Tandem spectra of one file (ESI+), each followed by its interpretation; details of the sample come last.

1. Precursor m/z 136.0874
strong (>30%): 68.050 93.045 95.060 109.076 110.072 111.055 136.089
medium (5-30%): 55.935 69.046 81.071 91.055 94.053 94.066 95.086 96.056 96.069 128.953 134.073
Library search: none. No confident formula. Losses from the precursor: HCN to 109.076. Fragments with one fitting formula: 109.076 C6H9N2+, 95.086 C7H11+, 95.060 C5H7N2+, 94.066 C6H8N+, 91.055 C7H7+, 81.071 C6H9+, 69.046 C3H5N2+, 68.050 C4H6N+. Often a marker: 91.055 (benzyl or tropylium); isomers are possible. Eluted at 280 s.

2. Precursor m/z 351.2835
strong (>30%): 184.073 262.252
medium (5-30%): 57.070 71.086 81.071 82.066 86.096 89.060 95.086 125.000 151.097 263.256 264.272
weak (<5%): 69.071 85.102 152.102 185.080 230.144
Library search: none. No confident formula. Fragments with one fitting formula: 95.086 C7H11+, 89.060 C4H9O2+, 86.096 C5H12N+, 82.066 C5H8N+, 81.071 C6H9+, 71.086 C5H11+, 57.070 C4H9+. Often a marker: 89.060 (polyethylene glycol unit); isomers are possible. Eluted at 288 s.

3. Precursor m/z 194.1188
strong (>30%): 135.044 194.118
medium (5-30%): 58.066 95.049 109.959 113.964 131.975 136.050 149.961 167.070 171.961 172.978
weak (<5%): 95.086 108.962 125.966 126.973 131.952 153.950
The ion is C11H16NO2+. Eluted at 307 s.

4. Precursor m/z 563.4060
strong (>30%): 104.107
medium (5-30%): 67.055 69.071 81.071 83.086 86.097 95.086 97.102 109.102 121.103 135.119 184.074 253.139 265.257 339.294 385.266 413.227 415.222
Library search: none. No confident formula. Fragments with one fitting formula: 109.102 C8H13+, 104.107 C5H14NO+, 97.102 C7H13+, 95.086 C7H11+, 86.097 C5H12N+, 83.086 C6H11+, 81.071 C6H9+, 69.071 C5H9+, 67.055 C5H7+. Often a marker: 104.107 (choline); isomers are possible. Eluted at 312 s.

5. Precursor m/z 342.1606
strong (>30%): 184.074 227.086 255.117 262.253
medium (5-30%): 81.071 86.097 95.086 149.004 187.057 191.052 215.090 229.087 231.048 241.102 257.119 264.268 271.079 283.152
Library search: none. No confident formula. Fragments with one fitting formula: 95.086 C7H11+, 86.097 C5H12N+, 81.071 C6H9+. Eluted at 316 s.

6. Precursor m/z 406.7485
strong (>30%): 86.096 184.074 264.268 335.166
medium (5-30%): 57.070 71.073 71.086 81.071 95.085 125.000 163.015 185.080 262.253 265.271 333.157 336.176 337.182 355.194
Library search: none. No confident formula. Fragments with one fitting formula: 95.085 C7H11+, 86.096 C5H12N+, 81.071 C6H9+, 71.086 C5H11+, 57.070 C4H9+. Eluted at 344 s.

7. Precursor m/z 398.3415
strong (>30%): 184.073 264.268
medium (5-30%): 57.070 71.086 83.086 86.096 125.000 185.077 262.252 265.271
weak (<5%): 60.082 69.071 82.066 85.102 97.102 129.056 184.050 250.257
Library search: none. No confident formula. Fragments with one fitting formula: 86.096 C5H12N+, 83.086 C6H11+, 71.086 C5H11+, 57.070 C4H9+. Eluted at 363 s.

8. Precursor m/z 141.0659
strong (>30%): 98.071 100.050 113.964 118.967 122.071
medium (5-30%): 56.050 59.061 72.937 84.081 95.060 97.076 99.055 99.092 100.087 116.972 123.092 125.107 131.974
Ion C6H9N2O2+, likely [M+H]+ of C6H8N2O2; structure open. Much of the strong signal is not assigned to this ion. Eluted at 440 s.

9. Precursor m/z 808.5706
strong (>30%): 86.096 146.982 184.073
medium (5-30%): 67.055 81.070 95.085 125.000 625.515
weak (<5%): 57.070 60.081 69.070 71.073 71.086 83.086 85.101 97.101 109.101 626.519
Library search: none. No confident formula. Fragments with one fitting formula: 95.085 C7H11+, 86.096 C5H12N+, 81.070 C6H9+, 67.055 C5H7+. Eluted at 464 s.

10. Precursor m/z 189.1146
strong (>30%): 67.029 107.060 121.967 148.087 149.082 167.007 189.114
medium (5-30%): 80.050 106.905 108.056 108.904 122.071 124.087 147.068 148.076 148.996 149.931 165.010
Best ion formula, uncertain: C10H13N4+. Eluted at 465 s.
Peak formulas, by exact mass: 189.114 precursor; 149.082 C7H9N4+ (loss of C3H4); 148.087 C8H10N3+ (loss of C2H3N); 124.087 C6H10N3+ (loss of C4H3N); 122.071 C6H8N3+ (loss of C4H5N); 108.056 C5H6N3+ (loss of C5H7N); 107.060 C6H7N2+ (loss of C4H6N2); 80.050 C5H6N+ (loss of C5H7N3); 67.029 C3H3N2+ (loss of C7H10N2)

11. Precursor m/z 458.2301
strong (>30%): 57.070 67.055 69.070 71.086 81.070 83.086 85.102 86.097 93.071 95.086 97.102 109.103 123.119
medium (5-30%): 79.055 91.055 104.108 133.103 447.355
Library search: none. Candidate ion formulas, none certain: C22H37NO7P+ (83% of fragment height). Fragments with one fitting formula: 104.108 C5H14NO+, 97.102 C7H13+, 95.086 C7H11+, 93.071 C7H9+, 91.055 C7H7+, 86.097 C5H12N+, 85.102 C6H13+, 83.086 C6H11+, 81.070 C6H9+, 79.055 C6H7+, 71.086 C5H11+, 69.070 C5H9+, 67.055 C5H7+, 57.070 C4H9+. Often a marker: 104.108 (choline), 91.055 (benzyl or tropylium); isomers are possible. Eluted at 469 s.

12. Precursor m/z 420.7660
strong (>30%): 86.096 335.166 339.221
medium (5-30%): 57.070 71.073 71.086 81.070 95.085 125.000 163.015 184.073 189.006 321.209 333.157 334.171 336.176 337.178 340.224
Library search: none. No confident formula. Fragments with one fitting formula: 95.085 C7H11+, 86.096 C5H12N+, 81.070 C6H9+, 71.086 C5H11+, 57.070 C4H9+. Eluted at 470 s.

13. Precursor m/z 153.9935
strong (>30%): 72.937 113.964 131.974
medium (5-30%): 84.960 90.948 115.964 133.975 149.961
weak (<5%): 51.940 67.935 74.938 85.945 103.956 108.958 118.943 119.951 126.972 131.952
Reads as inorganic or metal-containing ion. Eluted at 470 s.

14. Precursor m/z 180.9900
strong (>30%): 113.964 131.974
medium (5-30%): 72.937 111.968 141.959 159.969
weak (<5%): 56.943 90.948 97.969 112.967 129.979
Reads as inorganic or metal-containing ion. Eluted at 473 s.

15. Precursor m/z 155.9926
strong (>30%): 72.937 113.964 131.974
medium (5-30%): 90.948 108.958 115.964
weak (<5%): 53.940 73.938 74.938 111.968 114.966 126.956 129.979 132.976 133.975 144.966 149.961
Reads as inorganic or metal-containing ion. Eluted at 478 s.

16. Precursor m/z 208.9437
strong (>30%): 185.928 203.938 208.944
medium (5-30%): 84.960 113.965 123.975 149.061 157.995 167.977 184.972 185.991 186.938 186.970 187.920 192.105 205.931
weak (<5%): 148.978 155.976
Reads as inorganic or metal-containing ion. Eluted at 495 s.

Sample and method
Organism or sample type: Mus musculus
Instrument: Q-Exactive
Preparation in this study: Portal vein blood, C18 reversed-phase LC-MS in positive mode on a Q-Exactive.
Time: 6 weeks
Material: portal vein blood
Latitude and longitude as deposited: 32.84 N, 117.26 W
Treatment: intermittent hypoxia (IHH)
Medium: high-fat diet
Method: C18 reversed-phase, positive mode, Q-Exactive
Genotype: LDLR knockout
Study: Mouse Blood Metabolites
Repository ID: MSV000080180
